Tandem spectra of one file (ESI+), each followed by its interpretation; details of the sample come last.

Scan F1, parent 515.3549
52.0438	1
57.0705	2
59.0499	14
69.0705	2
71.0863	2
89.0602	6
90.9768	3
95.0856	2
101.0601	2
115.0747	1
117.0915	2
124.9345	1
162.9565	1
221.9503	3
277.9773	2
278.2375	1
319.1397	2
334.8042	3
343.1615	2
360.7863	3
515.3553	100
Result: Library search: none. No confident formula. By mass alone: 117.0915 C6H13O2+, 101.0601 C5H9O2+, 89.0602 C4H9O2+. Often a marker: 89.0602 (polyethylene glycol unit); isomers are possible. Retention 1872 s.

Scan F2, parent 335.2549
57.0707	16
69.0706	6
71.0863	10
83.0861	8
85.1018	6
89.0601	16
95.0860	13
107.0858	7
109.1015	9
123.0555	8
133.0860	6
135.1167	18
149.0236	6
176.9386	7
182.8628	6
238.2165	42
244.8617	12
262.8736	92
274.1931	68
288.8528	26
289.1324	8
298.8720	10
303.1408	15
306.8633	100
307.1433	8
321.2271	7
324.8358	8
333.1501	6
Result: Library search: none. No confident formula. By mass alone: 135.1167 C10H15+, 95.0860 C7H11+, 89.0601 C4H9O2+. Often a marker: 89.0601 (polyethylene glycol unit); isomers are possible. Retention 1891 s.

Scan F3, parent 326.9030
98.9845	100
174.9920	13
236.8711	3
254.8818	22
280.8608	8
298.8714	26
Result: Likely inorganic or metal-containing ion. Retention 1898 s.

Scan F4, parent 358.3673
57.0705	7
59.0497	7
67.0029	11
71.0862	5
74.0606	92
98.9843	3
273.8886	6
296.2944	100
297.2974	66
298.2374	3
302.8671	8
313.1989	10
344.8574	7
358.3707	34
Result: Assigned ions: 74.0606 C3H8NO+, 59.0497 C3H7O+, 57.0705 C4H9+. Ion C22H48NO2+, likely [M+H]+ of C22H47NO2; structure open. Retention 1900 s.

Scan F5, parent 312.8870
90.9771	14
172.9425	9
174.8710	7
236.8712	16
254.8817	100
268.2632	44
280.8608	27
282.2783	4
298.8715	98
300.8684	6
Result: Likely inorganic or metal-containing ion. Retention 1903 s.

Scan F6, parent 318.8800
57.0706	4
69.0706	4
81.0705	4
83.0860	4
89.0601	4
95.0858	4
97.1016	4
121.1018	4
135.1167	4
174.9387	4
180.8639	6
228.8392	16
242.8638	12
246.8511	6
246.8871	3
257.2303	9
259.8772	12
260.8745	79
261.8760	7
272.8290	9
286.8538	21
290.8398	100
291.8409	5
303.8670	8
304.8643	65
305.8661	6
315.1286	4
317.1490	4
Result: Likely inorganic or metal-containing ion. Retention 1907 s.

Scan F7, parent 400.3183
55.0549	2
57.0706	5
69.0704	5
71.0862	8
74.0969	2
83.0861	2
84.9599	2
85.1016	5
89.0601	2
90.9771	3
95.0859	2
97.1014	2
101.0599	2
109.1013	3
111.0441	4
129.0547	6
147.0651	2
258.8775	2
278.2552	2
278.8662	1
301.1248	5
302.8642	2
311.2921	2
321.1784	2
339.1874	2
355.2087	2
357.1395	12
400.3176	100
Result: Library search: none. No confident formula. By mass alone: 129.0547 C6H9O3+, 85.1016 C6H13+, 71.0862 C5H11+. Retention 1923 s.

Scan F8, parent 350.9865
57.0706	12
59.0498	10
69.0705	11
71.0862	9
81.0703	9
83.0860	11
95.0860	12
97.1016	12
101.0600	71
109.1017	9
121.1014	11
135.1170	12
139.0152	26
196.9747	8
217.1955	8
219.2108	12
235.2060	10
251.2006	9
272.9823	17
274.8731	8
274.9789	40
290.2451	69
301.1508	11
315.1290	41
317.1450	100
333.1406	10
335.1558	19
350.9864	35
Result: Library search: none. No confident formula. By mass alone: 101.0600 C5H9O2+, 97.1016 C7H13+, 95.0860 C7H11+. Retention 1936 s.

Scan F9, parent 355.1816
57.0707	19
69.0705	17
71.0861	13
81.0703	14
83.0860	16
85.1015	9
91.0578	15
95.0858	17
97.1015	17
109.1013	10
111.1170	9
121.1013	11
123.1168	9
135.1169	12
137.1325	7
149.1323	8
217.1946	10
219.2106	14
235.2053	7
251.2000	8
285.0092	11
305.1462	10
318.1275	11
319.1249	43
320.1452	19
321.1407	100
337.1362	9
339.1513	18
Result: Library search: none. No confident formula. Precursor loses H2O + NH3 to 320.1452. By mass alone: 97.1015 C7H13+, 95.0858 C7H11+, 69.0705 C5H9+. Retention 1957 s.

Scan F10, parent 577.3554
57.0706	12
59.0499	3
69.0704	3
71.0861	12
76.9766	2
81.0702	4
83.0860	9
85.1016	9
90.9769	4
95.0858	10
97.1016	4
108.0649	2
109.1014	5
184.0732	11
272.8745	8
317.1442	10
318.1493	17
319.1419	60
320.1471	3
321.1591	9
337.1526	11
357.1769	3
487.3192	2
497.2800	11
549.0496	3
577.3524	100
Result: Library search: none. No confident formula. By mass alone: 95.0858 C7H11+, 85.1016 C6H13+, 71.0861 C5H11+. Retention 1960 s.

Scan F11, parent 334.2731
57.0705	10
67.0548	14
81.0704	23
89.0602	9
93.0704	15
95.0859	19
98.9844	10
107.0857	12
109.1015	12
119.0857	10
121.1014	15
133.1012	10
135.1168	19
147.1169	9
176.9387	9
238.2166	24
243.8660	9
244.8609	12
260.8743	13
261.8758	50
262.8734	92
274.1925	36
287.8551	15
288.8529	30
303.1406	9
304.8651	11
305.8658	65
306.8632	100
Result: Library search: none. No confident formula. By mass alone: 135.1168 C10H15+, 95.0859 C7H11+, 81.0704 C6H9+. Retention 1964 s.

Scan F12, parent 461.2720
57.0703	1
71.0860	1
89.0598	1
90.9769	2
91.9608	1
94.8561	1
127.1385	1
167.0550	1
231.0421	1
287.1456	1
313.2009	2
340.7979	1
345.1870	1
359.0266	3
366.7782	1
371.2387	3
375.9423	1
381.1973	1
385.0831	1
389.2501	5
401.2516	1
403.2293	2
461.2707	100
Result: Ion formula probably C21H42NaO9+. The call may need more than this one scan. Retention 1973 s.

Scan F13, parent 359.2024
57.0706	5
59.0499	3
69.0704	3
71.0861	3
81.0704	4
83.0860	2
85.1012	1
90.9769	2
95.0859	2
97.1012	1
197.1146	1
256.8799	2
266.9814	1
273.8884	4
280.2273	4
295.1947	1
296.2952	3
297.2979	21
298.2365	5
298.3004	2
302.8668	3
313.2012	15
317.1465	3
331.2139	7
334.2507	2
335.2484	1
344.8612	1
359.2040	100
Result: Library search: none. No confident formula. By mass alone: 81.0704 C6H9+, 71.0861 C5H11+, 69.0704 C5H9+. Retention 1982 s.

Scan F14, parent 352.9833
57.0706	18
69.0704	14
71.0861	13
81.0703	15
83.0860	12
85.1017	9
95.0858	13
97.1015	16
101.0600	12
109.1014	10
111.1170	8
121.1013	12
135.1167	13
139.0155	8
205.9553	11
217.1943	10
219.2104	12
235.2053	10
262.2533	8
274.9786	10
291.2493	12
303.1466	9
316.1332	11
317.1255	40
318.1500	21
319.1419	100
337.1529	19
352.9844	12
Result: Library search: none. No confident formula. By mass alone: 97.1015 C7H13+, 81.0703 C6H9+, 69.0704 C5H9+. Retention 1990 s.

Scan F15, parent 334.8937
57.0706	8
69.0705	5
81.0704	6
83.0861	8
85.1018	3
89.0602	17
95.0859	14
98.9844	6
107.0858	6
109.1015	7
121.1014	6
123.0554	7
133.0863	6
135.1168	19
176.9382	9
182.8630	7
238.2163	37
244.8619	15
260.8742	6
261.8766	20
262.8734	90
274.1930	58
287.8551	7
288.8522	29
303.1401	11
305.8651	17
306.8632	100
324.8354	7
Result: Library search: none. No confident formula. Precursor loses C2H4 to 306.8632, C2H6O to 288.8522. By mass alone: 95.0859 C7H11+, 89.0602 C4H9O2+, 83.0861 C6H11+. Often a marker: 89.0602 (polyethylene glycol unit); isomers are possible. Retention 1996 s.

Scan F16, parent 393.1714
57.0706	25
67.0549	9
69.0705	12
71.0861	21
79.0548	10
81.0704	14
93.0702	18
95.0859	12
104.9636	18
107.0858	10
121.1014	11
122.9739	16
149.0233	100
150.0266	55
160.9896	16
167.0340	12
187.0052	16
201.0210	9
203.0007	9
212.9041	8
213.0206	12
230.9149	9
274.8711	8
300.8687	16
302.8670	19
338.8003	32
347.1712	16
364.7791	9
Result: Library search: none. No confident formula. By mass alone: 149.0233 C8H5O3+, 93.0702 C7H9+, 71.0861 C5H11+. Often a marker: 149.0233 (phthalate); isomers are possible. Retention 2016 s.

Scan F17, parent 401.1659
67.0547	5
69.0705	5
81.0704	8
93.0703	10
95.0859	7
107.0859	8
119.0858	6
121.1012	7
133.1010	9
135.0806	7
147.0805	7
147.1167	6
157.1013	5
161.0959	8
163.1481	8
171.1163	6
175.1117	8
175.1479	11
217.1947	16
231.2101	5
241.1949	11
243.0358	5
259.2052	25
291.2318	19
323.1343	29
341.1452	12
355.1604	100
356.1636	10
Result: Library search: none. Ranked ion formulas (unconfirmed): C15H29O12+ (64% of fragment height). Precursor loses C2H4O2 to 341.1452. By mass alone: 133.1010 C10H13+, 93.0703 C7H9+, 81.0704 C6H9+. Retention 2016 s.

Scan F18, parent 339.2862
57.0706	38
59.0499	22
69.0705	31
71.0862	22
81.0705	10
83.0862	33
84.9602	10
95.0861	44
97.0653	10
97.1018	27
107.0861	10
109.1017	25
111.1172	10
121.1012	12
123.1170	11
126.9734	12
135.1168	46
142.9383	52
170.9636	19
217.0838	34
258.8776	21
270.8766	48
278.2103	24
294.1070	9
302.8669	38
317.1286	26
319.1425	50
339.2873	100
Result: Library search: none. No confident formula. By mass alone: 135.1168 C10H15+, 95.0861 C7H11+, 57.0706 C4H9+. Retention 2020 s.

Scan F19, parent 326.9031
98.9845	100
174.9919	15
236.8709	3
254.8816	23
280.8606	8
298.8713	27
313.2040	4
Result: Likely inorganic or metal-containing ion. Retention 2033 s.

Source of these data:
Species: Bathymodiolus gladius
MS platform: Q Exactive
Preparation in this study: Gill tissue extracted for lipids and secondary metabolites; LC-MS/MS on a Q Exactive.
This injection: material: gill tissue
Title: Bathymodiolus comp
Keywords: metabolomics
Repository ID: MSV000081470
